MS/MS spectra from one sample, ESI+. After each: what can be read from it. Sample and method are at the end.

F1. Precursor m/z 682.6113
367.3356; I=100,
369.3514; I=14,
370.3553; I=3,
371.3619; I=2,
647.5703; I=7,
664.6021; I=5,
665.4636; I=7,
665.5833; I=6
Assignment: Probably CE 18:2;O, C45H76O3, as [M+NH4]+. Retention 565 s.
Annotated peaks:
- 665.5833 = C45H77O3+ loss of NH3
- 664.6021 = C45H78NO2+ loss of H2O
- 369.3514 = C27H45+
- 367.3356 = C27H43+

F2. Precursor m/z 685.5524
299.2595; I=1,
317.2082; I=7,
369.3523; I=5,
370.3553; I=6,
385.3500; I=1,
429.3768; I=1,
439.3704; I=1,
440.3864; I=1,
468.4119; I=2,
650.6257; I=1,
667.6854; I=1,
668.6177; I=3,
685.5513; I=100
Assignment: Tentatively CCCc1oc(CCCCCCCCC(=O)OC2CCC3(C)C(=CCC4C3CCC3(C)C(C(C)CCCC(C)C)CCC43)C2)c(C)c1C or a related isomer (C45H74O3, [M+Na]+). This ion alone may not settle the call. Retention 566 s.
Annotated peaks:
- 685.5513 = C45H74NaO3+ (precursor)
- 369.3523 = C27H45+
- 317.2082 = C18H30NaO3+
- 299.2595 = C18H35O3+

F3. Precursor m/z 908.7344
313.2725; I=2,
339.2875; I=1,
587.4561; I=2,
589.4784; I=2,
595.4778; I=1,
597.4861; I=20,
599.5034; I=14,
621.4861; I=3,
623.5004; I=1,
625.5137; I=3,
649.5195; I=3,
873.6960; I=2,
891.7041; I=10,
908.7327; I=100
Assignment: C57H98NO7+; most likely C57H94O7 as [M+NH4]+. No structure assigned. Class: Glycerolipids. Retention 567 s.
Annotated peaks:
- 908.7327 = C57H98NO7+ (precursor)
- 891.7041 = C57H95O7+ loss of NH3
- 873.6960 = C57H93O6+ loss of H2O + NH3
- 649.5195 = C43H69O4+
- 623.5004 = C41H67O4+
- 621.4861 = C41H65O4+
- 599.5034 = C39H67O4+
- 597.4861 = C39H65O4+
- 339.2875 = C21H39O3+
- 313.2725 = C19H37O3+

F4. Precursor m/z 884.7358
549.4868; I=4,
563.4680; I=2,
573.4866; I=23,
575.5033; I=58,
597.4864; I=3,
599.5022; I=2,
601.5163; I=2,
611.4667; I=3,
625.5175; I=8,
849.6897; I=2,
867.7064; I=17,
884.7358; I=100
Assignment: Best ion formula, uncertain: C55H98NO7+. Retention 571 s.
Annotated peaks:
- 884.7358 = C55H98NO7+ (precursor)
- 867.7064 = C55H95O7+ loss of NH3
- 625.5175 = C41H69O4+
- 611.4667 = C39H63O5+
- 597.4864 = C39H65O4+
- 575.5033 = C37H67O4+
- 573.4866 = C37H65O4+
- 549.4868 = C35H65O4+

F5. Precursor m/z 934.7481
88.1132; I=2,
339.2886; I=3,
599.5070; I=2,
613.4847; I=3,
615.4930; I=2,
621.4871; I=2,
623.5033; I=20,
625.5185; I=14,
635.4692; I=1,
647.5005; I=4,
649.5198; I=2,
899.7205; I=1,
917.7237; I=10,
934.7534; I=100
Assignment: C59H100NO7+; most likely C59H96O7 as [M+NH4]+. No structure assigned. Retention 572 s.
Annotated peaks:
- 934.7534 = C59H100NO7+ (precursor)
- 917.7237 = C59H97O7+ loss of NH3
- 649.5198 = C43H69O4+
- 647.5005 = C43H67O4+
- 635.4692 = C41H63O5+
- 625.5185 = C41H69O4+
- 623.5033 = C41H67O4+
- 621.4871 = C41H65O4+
- 613.4847 = C39H65O5+
- 339.2886 = C21H39O3+

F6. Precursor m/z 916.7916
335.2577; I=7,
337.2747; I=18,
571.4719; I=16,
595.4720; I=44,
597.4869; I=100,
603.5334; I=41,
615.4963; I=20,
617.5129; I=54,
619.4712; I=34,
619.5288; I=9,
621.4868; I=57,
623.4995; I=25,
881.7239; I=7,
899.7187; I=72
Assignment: The ion is C57H106NO7+. Retention 576 s.

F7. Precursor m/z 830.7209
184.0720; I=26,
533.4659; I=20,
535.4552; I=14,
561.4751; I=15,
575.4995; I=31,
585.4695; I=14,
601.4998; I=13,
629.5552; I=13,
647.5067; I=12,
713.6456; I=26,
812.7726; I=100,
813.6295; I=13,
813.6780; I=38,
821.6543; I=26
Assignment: The ion is C52H96NO6+. This scan alone may not settle the call. Retention 581 s.

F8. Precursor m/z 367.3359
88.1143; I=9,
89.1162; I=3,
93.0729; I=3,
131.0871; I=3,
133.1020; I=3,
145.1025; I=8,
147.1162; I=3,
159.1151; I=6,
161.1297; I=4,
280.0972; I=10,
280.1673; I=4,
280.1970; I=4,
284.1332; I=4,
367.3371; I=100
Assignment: Best ion formula, uncertain: C27H43+. Retention 583 s.

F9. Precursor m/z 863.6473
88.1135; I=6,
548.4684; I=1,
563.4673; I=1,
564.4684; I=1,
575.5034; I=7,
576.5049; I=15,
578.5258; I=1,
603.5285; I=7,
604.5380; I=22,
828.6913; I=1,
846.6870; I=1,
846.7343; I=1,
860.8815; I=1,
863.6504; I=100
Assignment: Best ion formula, uncertain: C53H92KO6+. Retention 586 s.
Annotated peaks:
- 863.6504 = C53H92KO6+ (precursor)
- 604.5380 = C41H73K+•
- 603.5285 = C41H72K+
- 576.5049 = C39H69K+•
- 575.5034 = C37H67O4+
- 563.4673 = C35H63O5+

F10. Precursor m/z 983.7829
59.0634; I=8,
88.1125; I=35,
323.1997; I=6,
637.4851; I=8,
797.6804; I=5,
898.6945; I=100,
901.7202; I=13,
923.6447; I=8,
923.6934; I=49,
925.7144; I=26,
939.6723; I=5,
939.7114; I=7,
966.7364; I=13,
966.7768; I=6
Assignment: Best ion formula, uncertain: C63H103N2O6+. This ion alone may not settle the call. Retention 587 s.
Annotated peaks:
- 925.7144 = C60H95NO6+•
- 923.6934 = C60H93NO6+•
- 901.7202 = C61H93N2O3+ loss of C2H10O3
- 898.6945 = C58H92NO6+ loss of C5H11N
- 637.4851 = C41H65O5+
- 323.1997 = C22H27O2+
- 88.1125 = C5H14N+

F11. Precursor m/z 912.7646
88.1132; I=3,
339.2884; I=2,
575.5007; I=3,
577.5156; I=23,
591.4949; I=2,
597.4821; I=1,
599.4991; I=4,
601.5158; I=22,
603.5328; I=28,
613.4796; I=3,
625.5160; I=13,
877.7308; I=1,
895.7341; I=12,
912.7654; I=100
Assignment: Best ion formula, uncertain: C57H102NO7+. Retention 589 s.
Annotated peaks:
- 912.7654 = C57H102NO7+ (precursor)
- 895.7341 = C57H99O7+ loss of NH3
- 877.7308 = C57H97O6+ loss of H2O + NH3
- 625.5160 = C41H69O4+
- 613.4796 = C39H65O5+
- 603.5328 = C39H71O4+
- 601.5158 = C39H69O4+
- 591.4949 = C37H67O5+
- 577.5156 = C37H69O4+
- 575.5007 = C37H67O4+
- 339.2884 = C21H39O3+

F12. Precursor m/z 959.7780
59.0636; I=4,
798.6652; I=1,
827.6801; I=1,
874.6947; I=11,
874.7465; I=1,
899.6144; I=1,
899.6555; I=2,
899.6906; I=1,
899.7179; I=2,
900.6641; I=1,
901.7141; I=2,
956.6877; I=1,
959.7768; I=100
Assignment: Best ion formula, uncertain: C61H103N2O6+. This ion alone may not settle the call. Retention 589 s.
Annotated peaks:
- 959.7768 = C61H103N2O6+ (precursor)
- 901.7141 = C58H95NO6+•
- 874.6947 = C56H92NO6+ loss of C5H11N
- 827.6801 = C58H87N2O+
- 798.6652 = C50H88NO6+

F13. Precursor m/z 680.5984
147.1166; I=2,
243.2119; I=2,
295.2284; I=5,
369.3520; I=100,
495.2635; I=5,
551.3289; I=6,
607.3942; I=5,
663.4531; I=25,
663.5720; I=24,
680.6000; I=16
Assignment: Tentatively CCCc1oc(CCCCCCCCC(=O)OC2CCC3(C)C(=CCC4C3CCC3(C)C(C(C)CCCC(C)C)CCC43)C2)c(C)c1C or a related isomer (C45H74O3, [M+NH4]+). Retention 598 s.
Annotated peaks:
- 680.6000 = C45H78NO3+ (precursor)
- 663.5720 = C45H75O3+ loss of NH3
- 369.3520 = C27H45+
- 295.2284 = C18H31O3+

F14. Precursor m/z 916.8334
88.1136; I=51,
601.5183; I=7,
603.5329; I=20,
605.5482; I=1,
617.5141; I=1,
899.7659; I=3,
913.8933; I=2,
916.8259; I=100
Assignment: The ion is C58H110NO6+. Retention 607 s.

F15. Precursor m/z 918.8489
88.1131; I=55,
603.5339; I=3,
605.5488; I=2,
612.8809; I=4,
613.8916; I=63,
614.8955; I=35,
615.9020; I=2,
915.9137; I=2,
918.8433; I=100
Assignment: Best ion formula, uncertain: C58H112NO6+. Retention 620 s.

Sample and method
Organism: Homo sapiens
Material: plasma
Treatment: rest
Method: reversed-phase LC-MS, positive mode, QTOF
Clinical group: healthy control
Project: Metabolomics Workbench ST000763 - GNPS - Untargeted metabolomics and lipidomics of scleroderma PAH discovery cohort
